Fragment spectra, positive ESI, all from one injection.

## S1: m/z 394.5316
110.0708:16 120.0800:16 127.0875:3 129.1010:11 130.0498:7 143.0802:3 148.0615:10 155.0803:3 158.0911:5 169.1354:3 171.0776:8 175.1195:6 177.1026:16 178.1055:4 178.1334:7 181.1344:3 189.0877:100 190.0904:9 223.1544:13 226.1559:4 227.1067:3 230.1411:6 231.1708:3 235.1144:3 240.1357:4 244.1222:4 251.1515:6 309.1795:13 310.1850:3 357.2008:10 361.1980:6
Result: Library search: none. Formula: undetermined. Small ions: 130.0498 C5H8NO3+, 110.0708 C5H8N3+. Possible markers: 110.0708 (histidine immonium). RT 3.5 min.

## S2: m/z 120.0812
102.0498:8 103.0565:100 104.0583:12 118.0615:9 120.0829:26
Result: Ion formula probably C8H10N+. A better scan would help confirm this. RT 2.5 min.

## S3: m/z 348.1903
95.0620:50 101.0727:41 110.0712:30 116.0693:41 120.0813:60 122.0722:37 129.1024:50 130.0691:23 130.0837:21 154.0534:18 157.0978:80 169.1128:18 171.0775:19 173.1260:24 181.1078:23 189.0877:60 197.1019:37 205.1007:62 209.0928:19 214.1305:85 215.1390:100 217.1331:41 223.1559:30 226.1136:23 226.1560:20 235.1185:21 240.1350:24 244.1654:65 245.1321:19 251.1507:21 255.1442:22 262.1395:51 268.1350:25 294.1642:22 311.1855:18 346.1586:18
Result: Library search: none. Formula: undetermined. Small ions: 129.1024 C6H13N2O+, 120.0813 C8H10N+, 110.0712 C5H8N3+. Possible markers: 120.0813 (phenylalanine immonium), 110.0712 (histidine immonium). RT 3.4 min.

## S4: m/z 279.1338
99.1106:5 110.0804:7 110.1056:5 113.0856:5 116.0641:30 116.0832:19 118.0547:7 119.0492:21[C8H7O+] 120.0678:8 120.0910:15 121.0666:7 126.0552:5[C6H8NO2+] 129.0929:6 130.0426:6 131.0912:6 132.0579:8 136.0751:100[C8H10NO+] 137.0768:19 146.0769:5 149.0440:5 157.1168:8 158.0591:6 166.0679:9 168.0829:6 177.1059:5 185.1011:6 185.1227:8 185.9397:6 199.0299:5 201.9368:7 203.9549:5 220.9419:6 232.1205:8 244.1027:5 260.9536:5 264.9336:6
Result: Ion C14H19N2O4+, likely [M+H]+ of C14H18N2O4; structure open. Class: Carboxylic acids and derivatives. A better scan would help confirm this. RT 3.0 min.

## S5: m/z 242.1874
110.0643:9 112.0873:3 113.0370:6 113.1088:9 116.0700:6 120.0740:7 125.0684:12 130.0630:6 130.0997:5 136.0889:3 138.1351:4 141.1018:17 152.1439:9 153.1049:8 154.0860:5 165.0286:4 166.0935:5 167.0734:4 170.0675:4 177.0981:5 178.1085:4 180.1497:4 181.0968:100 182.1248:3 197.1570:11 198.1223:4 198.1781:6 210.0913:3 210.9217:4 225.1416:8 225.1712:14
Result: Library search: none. Formula: undetermined. Small ions: 152.1439 C10H18N+, 116.0700 C5H10NO2+. RT 2.9 min.

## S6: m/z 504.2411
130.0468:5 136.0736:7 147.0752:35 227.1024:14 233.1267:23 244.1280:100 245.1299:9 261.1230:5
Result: Ion formula C24H34N5O7+; adduct and structure open. RT 3.3 min.

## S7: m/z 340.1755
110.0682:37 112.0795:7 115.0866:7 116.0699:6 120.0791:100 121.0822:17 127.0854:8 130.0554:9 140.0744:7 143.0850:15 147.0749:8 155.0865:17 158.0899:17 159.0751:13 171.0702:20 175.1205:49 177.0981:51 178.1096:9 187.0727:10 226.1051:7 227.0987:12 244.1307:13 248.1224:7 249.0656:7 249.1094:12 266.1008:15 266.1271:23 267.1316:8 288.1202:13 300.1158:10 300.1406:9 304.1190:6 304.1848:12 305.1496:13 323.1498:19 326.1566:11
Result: Ion formula probably C17H26NO6+. RT 3.5 min.

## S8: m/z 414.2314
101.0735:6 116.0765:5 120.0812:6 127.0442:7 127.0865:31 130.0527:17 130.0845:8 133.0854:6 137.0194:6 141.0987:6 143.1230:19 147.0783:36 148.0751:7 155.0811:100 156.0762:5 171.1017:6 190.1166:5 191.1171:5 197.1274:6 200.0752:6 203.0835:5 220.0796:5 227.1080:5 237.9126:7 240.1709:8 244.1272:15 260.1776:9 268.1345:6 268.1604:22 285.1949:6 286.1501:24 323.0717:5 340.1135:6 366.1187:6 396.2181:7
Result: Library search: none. Formula: undetermined. Small ions: 156.0762 C6H10N3O2+, 120.0812 C8H10N+. RT 3.2 min.

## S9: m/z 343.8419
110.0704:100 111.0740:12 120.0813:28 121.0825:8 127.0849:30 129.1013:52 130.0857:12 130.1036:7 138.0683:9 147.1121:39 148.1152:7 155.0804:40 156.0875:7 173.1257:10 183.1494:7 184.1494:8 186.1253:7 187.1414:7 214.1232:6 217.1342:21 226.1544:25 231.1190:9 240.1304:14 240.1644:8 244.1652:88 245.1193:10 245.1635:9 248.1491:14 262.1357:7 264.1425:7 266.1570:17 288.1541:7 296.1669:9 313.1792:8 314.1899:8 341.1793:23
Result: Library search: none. Formula: undetermined. Small ions: 120.0813 C8H10N+. Possible markers: 120.0813 (phenylalanine immonium). RT 3.3 min.

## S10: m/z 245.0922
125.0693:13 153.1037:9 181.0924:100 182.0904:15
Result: Ion formula probably C13H13N2O3+. Much of the strong signal is not assigned to this ion. RT 2.9 min.

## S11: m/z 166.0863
103.0554:75 104.0586:7 120.0819:100[C8H10N+] 121.0853:13
Result: Ion C9H12NO2+, likely [M+H]+ of C9H11NO2; structure open. A better scan would help confirm this. RT 2.5 min.
Structure candidates for C9H11NO2 [M+H]+, most likely first: Phenylalanine, NC(Cc1ccccc1)C(=O)O 39%; Atrolactamide, CC(O)(C(N)=O)c1ccccc1 3%; not listed 58%

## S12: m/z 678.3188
120.0791:5 147.0739:3 155.0845:4 158.0975:3[C11H12N+] 171.0749:9 173.0889:3 175.1199:24[C6H15N4O2+] 177.1028:7[C10H13N2O+] 187.0714:2[C7H11N2O4+] 187.1041:5 189.0892:3[C8H9N6+] 205.0918:4 214.1216:4[C12H14N4+•] 226.1178:3 242.1110:4 244.1271:9 244.1553:4 266.1238:3 269.1259:5 272.1249:3 300.1226:11[C17H18NO4+] 317.1389:3 344.1562:4 345.1495:3 357.1731:2 414.1871:5 432.2049:3[C12H30N7O10+] 454.2313:4 457.2010:36[C13H29N8O10+] 458.2045:7 474.2328:6 590.2562:3[C26H36N7O9+] 661.2926:3[C29H41N8O10+] 662.2859:3 676.3307:3 678.3204:100[precursor]
Result: Ion formula probably C29H44N9O10+. A better scan would help confirm this. RT 3.5 min.

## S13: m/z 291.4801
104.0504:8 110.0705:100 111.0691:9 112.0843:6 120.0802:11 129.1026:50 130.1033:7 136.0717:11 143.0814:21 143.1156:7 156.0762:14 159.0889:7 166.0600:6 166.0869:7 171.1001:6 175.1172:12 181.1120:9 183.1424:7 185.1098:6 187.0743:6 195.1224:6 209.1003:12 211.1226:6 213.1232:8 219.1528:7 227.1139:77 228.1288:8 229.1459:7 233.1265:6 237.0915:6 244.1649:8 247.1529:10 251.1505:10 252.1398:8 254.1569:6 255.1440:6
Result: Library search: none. Formula: undetermined. RT 3.5 min.

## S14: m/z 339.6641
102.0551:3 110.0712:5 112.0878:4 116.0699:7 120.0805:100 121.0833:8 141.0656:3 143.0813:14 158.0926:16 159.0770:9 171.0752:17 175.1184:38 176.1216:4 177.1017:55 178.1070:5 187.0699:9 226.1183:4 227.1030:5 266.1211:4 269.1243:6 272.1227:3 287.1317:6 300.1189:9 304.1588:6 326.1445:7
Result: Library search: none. Formula: undetermined. Small ions: 120.0805 C8H10N+. Possible markers: 120.0805 (phenylalanine immonium). RT 3.5 min.

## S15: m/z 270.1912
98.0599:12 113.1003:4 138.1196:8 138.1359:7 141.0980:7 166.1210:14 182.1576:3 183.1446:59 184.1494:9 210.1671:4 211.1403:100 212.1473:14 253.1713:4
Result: Ion formula C12H24N5O2+; adduct and structure open. A better scan would help confirm this. Much of the strong signal is not assigned to this ion. RT 3.1 min.

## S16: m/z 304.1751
98.0595:9[C5H8NO+] 120.0806:11[C8H10N+] 172.1115:9[C12H14N+] 175.0850:10[C8H9N5+•] 200.1060:18[C11H12N4+•] 217.1322:55[C11H15N5+•] 218.1357:9 244.1414:3 245.1266:100[C12H15N5O+•] 246.1300:16 287.1451:5 304.1748:18[precursor]
Result: Likely N=C(N)NCCCC1NC(=O)C(Cc2ccccc2)NC1=O or a close isomer (C15H21N5O2, [M+H]+). Class: Carboxylic acids and derivatives. RT 3.5 min.
Structure candidates for C15H21N5O2 [M+H]+, most likely first: N=C(N)NCCCC1NC(=O)C(Cc2ccccc2)NC1=O 74%; not listed 26%

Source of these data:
Organism or sample type: Cutibacterium acnes
Acquired on: maXis
Study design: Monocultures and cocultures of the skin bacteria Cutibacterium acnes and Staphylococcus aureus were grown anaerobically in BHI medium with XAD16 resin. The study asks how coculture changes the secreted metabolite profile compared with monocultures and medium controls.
Strain: KPA171202
Method: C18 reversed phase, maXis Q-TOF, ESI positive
Material: culture XAD16 extract
Extract: methanol-water (4:1)
Medium: BHI with XAD16
Treatment: monoculture
Setting: anaerobic
Data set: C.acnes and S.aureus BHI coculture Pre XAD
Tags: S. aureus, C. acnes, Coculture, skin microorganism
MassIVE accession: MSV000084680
